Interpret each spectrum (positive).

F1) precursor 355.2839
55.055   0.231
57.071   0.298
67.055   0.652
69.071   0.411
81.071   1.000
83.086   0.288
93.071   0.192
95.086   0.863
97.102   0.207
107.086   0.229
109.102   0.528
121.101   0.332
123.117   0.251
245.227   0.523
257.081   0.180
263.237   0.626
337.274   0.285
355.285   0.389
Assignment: Likely formula C21H38O4 ([M+H]+, ion C21H39O4+). Collision energy 27.5.
Peaks:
- 55.055 C4H7+
- 57.071 C4H9+
- 67.055 C5H7+
- 69.071 C5H9+
- 81.071 C6H9+
- 83.086 C6H11+
- 93.071 C7H9+
- 95.086 C7H11+
- 97.102 C7H13+
- 107.086 C8H11+
- 109.102 C8H13+
- 121.101 C9H13+
- 123.117 C9H15+
- 245.227 C18H29+
- 263.237 C18H31O+ (loss of C3H8O3)
- 337.274 C21H37O3+ (loss of H2O)
- 355.285 C21H39O4+ precursor

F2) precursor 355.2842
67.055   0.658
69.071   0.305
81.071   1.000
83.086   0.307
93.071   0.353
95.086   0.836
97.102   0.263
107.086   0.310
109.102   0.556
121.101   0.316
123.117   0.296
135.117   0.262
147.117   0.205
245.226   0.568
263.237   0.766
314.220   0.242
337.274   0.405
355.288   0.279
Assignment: Likely formula C21H38O4 ([M+H]+, ion C21H39O4+). Collision energy 27.5.
Peaks:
- 67.055 C5H7+
- 69.071 C5H9+
- 81.071 C6H9+
- 83.086 C6H11+
- 93.071 C7H9+
- 95.086 C7H11+
- 97.102 C7H13+
- 107.086 C8H11+
- 109.102 C8H13+
- 121.101 C9H13+
- 123.117 C9H15+
- 135.117 C10H15+
- 147.117 C11H15+
- 245.226 C18H29+
- 263.237 C18H31O+ (loss of C3H8O3)
- 337.274 C21H37O3+ (loss of H2O)
- 355.288 C21H39O4+ precursor

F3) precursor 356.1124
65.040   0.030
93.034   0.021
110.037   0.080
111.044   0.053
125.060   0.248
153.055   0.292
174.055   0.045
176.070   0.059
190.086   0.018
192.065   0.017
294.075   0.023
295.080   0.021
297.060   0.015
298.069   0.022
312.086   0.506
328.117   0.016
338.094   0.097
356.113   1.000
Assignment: Ion formula probably C19H18NO6+. Collision energy 27.5.
Peaks:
- 93.034 C6H5O+
- 110.037 C6H6O2+•
- 111.044 C6H7O2+
- 125.060 C7H9O2+
- 153.055 C8H9O3+
- 174.055 C10H8NO2+
- 176.070 C10H10NO2+
- 312.086 C17H14NO5+ (loss of C2H4O)
- 356.113 C19H18NO6+ precursor

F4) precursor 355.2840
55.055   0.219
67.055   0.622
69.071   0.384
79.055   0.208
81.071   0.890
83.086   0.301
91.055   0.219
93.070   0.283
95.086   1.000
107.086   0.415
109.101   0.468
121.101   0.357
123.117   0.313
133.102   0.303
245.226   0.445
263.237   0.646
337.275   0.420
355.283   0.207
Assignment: Likely formula C21H38O4 ([M+H]+, ion C21H39O4+). Collision energy 27.5.
Peaks:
- 55.055 C4H7+
- 67.055 C5H7+
- 69.071 C5H9+
- 79.055 C6H7+
- 81.071 C6H9+
- 83.086 C6H11+
- 91.055 C7H7+
- 93.070 C7H9+
- 95.086 C7H11+
- 107.086 C8H11+
- 109.101 C8H13+
- 121.101 C9H13+
- 123.117 C9H15+
- 133.102 C10H13+
- 245.226 C18H29+
- 263.237 C18H31O+ (loss of C3H8O3)
- 337.275 C21H37O3+ (loss of H2O)
- 355.283 C21H39O4+ precursor

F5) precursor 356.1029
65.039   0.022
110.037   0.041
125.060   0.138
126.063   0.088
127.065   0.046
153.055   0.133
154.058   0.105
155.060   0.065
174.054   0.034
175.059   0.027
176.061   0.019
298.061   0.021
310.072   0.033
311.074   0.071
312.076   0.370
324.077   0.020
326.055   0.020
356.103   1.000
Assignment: Small ions: 153.055 C8H9O3+, 125.060 C7H9O2+. Collision energy 27.5.

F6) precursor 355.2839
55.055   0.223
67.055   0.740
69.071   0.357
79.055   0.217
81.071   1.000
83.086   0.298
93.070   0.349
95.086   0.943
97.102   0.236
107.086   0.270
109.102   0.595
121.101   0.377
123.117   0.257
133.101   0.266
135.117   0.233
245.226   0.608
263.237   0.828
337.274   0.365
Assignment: Likely formula C21H38O4 ([M+H]+, ion C21H39O4+). Collision energy 27.5.
Peaks:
- 55.055 C4H7+
- 67.055 C5H7+
- 69.071 C5H9+
- 79.055 C6H7+
- 81.071 C6H9+
- 83.086 C6H11+
- 93.070 C7H9+
- 95.086 C7H11+
- 97.102 C7H13+
- 107.086 C8H11+
- 109.102 C8H13+
- 121.101 C9H13+
- 123.117 C9H15+
- 133.101 C10H13+
- 135.117 C10H15+
- 245.226 C18H29+
- 263.237 C18H31O+ (loss of C3H8O3)
- 337.274 C21H37O3+ (loss of H2O)

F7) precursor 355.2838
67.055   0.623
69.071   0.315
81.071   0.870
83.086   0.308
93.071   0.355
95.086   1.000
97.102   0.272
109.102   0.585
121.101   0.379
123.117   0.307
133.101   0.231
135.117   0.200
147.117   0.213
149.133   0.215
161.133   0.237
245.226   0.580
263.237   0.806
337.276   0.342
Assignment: Likely formula C21H38O4 ([M+H]+, ion C21H39O4+). Collision energy 27.5.
Peaks:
- 67.055 C5H7+
- 69.071 C5H9+
- 81.071 C6H9+
- 83.086 C6H11+
- 93.071 C7H9+
- 95.086 C7H11+
- 97.102 C7H13+
- 109.102 C8H13+
- 121.101 C9H13+
- 123.117 C9H15+
- 133.101 C10H13+
- 135.117 C10H15+
- 147.117 C11H15+
- 149.133 C11H17+
- 161.133 C12H17+
- 245.226 C18H29+
- 263.237 C18H31O+ (loss of C3H8O3)

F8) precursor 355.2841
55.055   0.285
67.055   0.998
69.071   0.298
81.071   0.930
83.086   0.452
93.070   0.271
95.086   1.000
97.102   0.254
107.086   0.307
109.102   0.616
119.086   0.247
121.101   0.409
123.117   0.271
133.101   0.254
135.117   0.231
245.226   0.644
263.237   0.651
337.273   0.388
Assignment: Likely formula C21H38O4 ([M+H]+, ion C21H39O4+). Collision energy 27.5.
Peaks:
- 55.055 C4H7+
- 67.055 C5H7+
- 69.071 C5H9+
- 81.071 C6H9+
- 83.086 C6H11+
- 93.070 C7H9+
- 95.086 C7H11+
- 97.102 C7H13+
- 107.086 C8H11+
- 109.102 C8H13+
- 119.086 C9H11+
- 121.101 C9H13+
- 123.117 C9H15+
- 133.101 C10H13+
- 135.117 C10H15+
- 245.226 C18H29+
- 263.237 C18H31O+ (loss of C3H8O3)
- 337.273 C21H37O3+ (loss of H2O)

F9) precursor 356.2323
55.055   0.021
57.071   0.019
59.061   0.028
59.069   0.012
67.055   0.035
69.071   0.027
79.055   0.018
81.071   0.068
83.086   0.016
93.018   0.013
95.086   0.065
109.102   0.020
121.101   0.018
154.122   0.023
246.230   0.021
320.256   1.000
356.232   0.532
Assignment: Precursor loses HCl to 320.256. Small ions: 95.086 C7H11+, 81.071 C6H9+. Collision energy 27.5.

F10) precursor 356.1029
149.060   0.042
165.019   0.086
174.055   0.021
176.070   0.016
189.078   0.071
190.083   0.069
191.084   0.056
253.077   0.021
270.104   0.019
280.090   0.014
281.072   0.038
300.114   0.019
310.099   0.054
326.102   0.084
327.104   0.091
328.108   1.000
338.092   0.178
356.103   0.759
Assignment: Likely formula C21H13N3O3 ([M+H]+, ion C21H14N3O3+). Collision energy 27.5.
Peaks:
- 328.108 C20H14N3O2+ (loss of CO)
- 338.092 C21H12N3O2+ (loss of H2O)
- 356.103 C21H14N3O3+ precursor

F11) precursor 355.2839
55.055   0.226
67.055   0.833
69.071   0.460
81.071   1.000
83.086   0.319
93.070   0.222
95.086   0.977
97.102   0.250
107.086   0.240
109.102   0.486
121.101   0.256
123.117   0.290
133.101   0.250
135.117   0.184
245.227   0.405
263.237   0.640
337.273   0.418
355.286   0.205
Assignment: Likely formula C21H38O4 ([M+H]+, ion C21H39O4+). Collision energy 27.5.
Peaks:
- 55.055 C4H7+
- 67.055 C5H7+
- 69.071 C5H9+
- 81.071 C6H9+
- 83.086 C6H11+
- 93.070 C7H9+
- 95.086 C7H11+
- 97.102 C7H13+
- 107.086 C8H11+
- 109.102 C8H13+
- 121.101 C9H13+
- 123.117 C9H15+
- 133.101 C10H13+
- 135.117 C10H15+
- 245.227 C18H29+
- 263.237 C18H31O+ (loss of C3H8O3)
- 337.273 C21H37O3+ (loss of H2O)
- 355.286 C21H39O4+ precursor

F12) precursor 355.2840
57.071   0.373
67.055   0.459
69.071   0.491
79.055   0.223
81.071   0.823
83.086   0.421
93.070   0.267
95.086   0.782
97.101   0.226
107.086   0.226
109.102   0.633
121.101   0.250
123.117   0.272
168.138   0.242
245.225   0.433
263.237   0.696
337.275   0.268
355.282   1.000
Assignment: Precursor loses H2O to 337.275. Small ions: 123.117 C9H15+, 121.101 C9H13+, 109.102 C8H13+, 107.086 C8H11+, 97.101 C7H13+, 95.086 C7H11+, 93.070 C7H9+, 83.086 C6H11+, 69.071 C5H9+. Collision energy 27.5.

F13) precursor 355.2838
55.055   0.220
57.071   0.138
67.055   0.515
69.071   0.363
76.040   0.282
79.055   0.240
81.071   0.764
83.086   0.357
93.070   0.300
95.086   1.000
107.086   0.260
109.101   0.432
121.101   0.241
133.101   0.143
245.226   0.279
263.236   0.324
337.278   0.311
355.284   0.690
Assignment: Likely formula C21H38O4 ([M+H]+, ion C21H39O4+). Collision energy 27.5.
Peaks:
- 55.055 C4H7+
- 57.071 C4H9+
- 67.055 C5H7+
- 69.071 C5H9+
- 79.055 C6H7+
- 81.071 C6H9+
- 83.086 C6H11+
- 93.070 C7H9+
- 95.086 C7H11+
- 107.086 C8H11+
- 109.101 C8H13+
- 121.101 C9H13+
- 133.101 C10H13+
- 245.226 C18H29+
- 263.236 C18H31O+ (loss of C3H8O3)
- 355.284 C21H39O4+ precursor

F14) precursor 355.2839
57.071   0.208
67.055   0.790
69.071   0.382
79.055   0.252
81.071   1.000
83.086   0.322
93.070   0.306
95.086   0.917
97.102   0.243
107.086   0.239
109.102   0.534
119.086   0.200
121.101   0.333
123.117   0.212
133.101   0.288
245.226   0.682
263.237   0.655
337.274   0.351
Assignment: Likely formula C21H38O4 ([M+H]+, ion C21H39O4+). Collision energy 27.5.
Peaks:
- 57.071 C4H9+
- 67.055 C5H7+
- 69.071 C5H9+
- 79.055 C6H7+
- 81.071 C6H9+
- 83.086 C6H11+
- 93.070 C7H9+
- 95.086 C7H11+
- 97.102 C7H13+
- 107.086 C8H11+
- 109.102 C8H13+
- 119.086 C9H11+
- 121.101 C9H13+
- 123.117 C9H15+
- 133.101 C10H13+
- 245.226 C18H29+
- 263.237 C18H31O+ (loss of C3H8O3)
- 337.274 C21H37O3+ (loss of H2O)

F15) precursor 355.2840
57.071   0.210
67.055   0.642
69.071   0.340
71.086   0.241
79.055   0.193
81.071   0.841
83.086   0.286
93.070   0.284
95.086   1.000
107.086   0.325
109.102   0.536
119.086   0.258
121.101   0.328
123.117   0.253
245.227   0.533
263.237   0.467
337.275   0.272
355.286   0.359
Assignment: Likely formula C21H38O4 ([M+H]+, ion C21H39O4+). Collision energy 27.5.
Peaks:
- 57.071 C4H9+
- 67.055 C5H7+
- 69.071 C5H9+
- 71.086 C5H11+
- 79.055 C6H7+
- 81.071 C6H9+
- 83.086 C6H11+
- 93.070 C7H9+
- 95.086 C7H11+
- 107.086 C8H11+
- 109.102 C8H13+
- 119.086 C9H11+
- 121.101 C9H13+
- 123.117 C9H15+
- 245.227 C18H29+
- 263.237 C18H31O+ (loss of C3H8O3)
- 337.275 C21H37O3+ (loss of H2O)
- 355.286 C21H39O4+ precursor

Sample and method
Source given for the study: Coptis chinensis
Instrument: Q Exactive
Title: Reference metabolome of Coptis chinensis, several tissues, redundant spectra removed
